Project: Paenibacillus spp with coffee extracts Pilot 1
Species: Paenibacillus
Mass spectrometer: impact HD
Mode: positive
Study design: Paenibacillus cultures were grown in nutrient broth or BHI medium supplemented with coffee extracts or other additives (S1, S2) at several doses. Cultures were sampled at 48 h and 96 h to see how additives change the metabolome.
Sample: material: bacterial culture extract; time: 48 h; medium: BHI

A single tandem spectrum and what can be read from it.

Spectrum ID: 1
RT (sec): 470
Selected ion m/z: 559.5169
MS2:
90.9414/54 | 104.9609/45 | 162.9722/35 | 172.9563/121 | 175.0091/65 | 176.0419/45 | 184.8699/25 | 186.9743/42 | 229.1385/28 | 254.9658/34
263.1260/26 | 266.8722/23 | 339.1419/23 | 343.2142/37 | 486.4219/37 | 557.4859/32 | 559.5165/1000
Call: Likely inorganic or metal-containing ion.
